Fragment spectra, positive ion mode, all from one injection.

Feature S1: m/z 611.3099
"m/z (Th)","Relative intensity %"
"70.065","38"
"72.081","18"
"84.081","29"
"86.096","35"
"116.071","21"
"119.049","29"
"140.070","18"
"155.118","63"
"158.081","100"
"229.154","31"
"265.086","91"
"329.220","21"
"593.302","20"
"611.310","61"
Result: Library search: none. No confident formula. Neutral losses: H2O to 593.302. Fragments with one fitting formula: 116.071 C5H10NO2+, 86.096 C5H12N+, 84.081 C5H10N+, 72.081 C4H10N+, 70.065 C4H8N+. Retention 114 s.

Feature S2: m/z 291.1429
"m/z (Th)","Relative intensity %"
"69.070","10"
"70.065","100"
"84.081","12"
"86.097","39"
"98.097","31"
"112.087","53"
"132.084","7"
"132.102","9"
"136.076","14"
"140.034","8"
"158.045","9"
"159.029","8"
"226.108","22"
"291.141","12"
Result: Ion formula probably C14H19N4O3+. The call may need more than this one scan. Retention 115 s.
Peaks: m/z 69.070 C5H9+; m/z 70.065 C4H8N+; m/z 84.081 C5H10N+; m/z 86.097 C5H12N+; m/z 98.097 C6H12N+ loss of C8H7N3O3; m/z 112.087 C5H10N3+ loss of C9H9NO3; m/z 132.102 C6H14NO2+ loss of C8H5N3O; m/z 136.076 C8H10NO+ loss of C6H9N3O2; m/z 140.034 C6H6NO3+ loss of C8H13N3; m/z 226.108 C9H14N4O3+•

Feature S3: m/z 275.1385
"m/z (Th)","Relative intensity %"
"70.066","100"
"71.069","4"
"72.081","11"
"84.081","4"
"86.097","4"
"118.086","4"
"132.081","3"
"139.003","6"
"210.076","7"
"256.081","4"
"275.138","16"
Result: Ion C15H19N2O3+, likely [M+H]+ of C15H18N2O3; structure open. A better scan would help confirm this. Retention 115 s.
Peaks: m/z 70.066 C4H8N+; m/z 72.081 C4H10N+; m/z 118.086 C5H12NO2+ loss of C10H7NO; m/z 275.138 C15H19N2O3+ (precursor)

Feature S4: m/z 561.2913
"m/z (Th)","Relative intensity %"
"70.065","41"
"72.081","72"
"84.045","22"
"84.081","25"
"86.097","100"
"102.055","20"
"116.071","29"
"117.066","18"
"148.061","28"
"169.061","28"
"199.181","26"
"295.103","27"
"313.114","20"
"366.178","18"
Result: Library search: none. No confident formula. Fragments with one fitting formula: 116.071 C5H10NO2+, 102.055 C4H8NO2+, 86.097 C5H12N+, 84.081 C5H10N+, 84.045 C4H6NO+, 72.081 C4H10N+, 70.065 C4H8N+. Retention 116 s.

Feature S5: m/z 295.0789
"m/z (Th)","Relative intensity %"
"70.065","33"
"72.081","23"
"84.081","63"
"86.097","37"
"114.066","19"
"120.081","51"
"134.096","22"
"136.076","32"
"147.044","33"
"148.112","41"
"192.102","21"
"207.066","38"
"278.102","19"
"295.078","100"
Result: Ion formula probably C10H19N2O4S2+. A better scan would help confirm this. Retention 116 s.
Chance of each structure for C10H18N2O4S2 [M+H]+: CCC(C)C1=NC(C(=O)NCCS(=O)(=O)O)CS1, p=0.30; something else, p=0.70
Peaks: m/z 70.065 C4H8N+; m/z 72.081 C4H10N+; m/z 84.081 C5H10N+; m/z 86.097 C5H12N+; m/z 120.081 C8H10N+ loss of C2H9NO4S2; m/z 134.096 C9H12N+ loss of CH7NO4S2; m/z 136.076 C8H10NO+ loss of C2H9NO3S2; m/z 147.044 C9H7O2+ loss of CH12N2O2S2; m/z 148.112 C10H14N+ loss of H5NO4S2; m/z 295.078 C10H19N2O4S2+ (precursor)

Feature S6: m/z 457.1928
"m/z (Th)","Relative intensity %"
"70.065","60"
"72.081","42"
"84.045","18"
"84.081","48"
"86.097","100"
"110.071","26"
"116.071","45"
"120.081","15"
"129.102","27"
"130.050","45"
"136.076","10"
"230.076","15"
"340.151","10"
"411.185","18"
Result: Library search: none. Ranked ion formulas (unconfirmed): C19H29N4O9+, score 0.15. Fragments with one fitting formula: 130.050 C5H8NO3+, 120.081 C8H10N+, 116.071 C5H10NO2+, 86.097 C5H12N+, 84.081 C5H10N+, 84.045 C4H6NO+, 72.081 C4H10N+, 70.065 C4H8N+. Retention 117 s.

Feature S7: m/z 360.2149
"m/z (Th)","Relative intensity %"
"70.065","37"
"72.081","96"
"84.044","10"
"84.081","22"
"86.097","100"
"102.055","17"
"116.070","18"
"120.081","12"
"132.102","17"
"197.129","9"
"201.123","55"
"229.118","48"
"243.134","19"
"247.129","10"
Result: Ion C16H30N3O6+, likely [M+H]+ of C16H29N3O6; structure open. A better scan would help confirm this. Retention 117 s.
Peaks: m/z 70.065 C4H8N+; m/z 72.081 C4H10N+; m/z 84.044 C4H6NO+; m/z 84.081 C5H10N+; m/z 86.097 C5H12N+; m/z 102.055 C4H8NO2+; m/z 116.070 C5H10NO2+; m/z 120.081 C8H10N+; m/z 132.102 C6H14NO2+; m/z 197.129 C10H17N2O2+ loss of C6H13NO4; m/z 201.123 C9H17N2O3+ loss of C7H13NO3; m/z 229.118 C10H17N2O4+ loss of C6H13NO2; m/z 243.134 C11H19N2O4+ loss of C5H11NO2; m/z 247.129 C10H19N2O5+ loss of C6H11NO

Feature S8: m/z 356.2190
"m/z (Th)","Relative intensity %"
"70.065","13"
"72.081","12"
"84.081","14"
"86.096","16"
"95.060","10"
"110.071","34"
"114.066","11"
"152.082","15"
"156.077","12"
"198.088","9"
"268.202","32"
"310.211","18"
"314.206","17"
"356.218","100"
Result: Tentatively N(alpha)-acetyl-N(tele)-(1,4-dihydroxynonan-3-yl)-histidine, CCCCCC(O)C(CCO)n1cnc(CC(NC(C)=O)C(=O)O)c1 (C17H29N3O5, [M+H]+). Retention 118 s.
Chance of each structure for C17H29N3O5 [M+H]+: N(alpha)-acetyl-N(tele)-(1,4-dihydroxynonan-3-yl)-histidine, CCCCCC(O)C(CCO)n1cnc(CC(NC(C)=O)C(=O)O)c1, p=0.54; something else, p=0.46
Peaks: m/z 70.065 C4H8N+; m/z 72.081 C4H10N+; m/z 84.081 C5H10N+; m/z 86.096 C5H12N+; m/z 95.060 C5H7N2+; m/z 110.071 C5H8N3+; m/z 114.066 C4H8N3O+; m/z 152.082 C7H10N3O+; m/z 156.077 C6H10N3O2+; m/z 198.088 C8H12N3O3+ loss of C9H18O2; m/z 268.202 C14H26N3O2+ loss of C3H4O3; m/z 310.211 C16H28N3O3+ loss of CH2O2; m/z 314.206 C15H28N3O4+ loss of C2H2O; m/z 356.218 C17H30N3O5+ (precursor)

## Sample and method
Species: Mus musculus
Mass spectrometer: Q Exactive
Preparation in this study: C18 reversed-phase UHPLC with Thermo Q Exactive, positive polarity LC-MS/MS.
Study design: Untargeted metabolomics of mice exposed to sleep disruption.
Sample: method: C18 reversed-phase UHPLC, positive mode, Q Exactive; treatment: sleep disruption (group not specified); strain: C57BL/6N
Project: ONR MouseStudy
Tags: Sleep disruption
Repository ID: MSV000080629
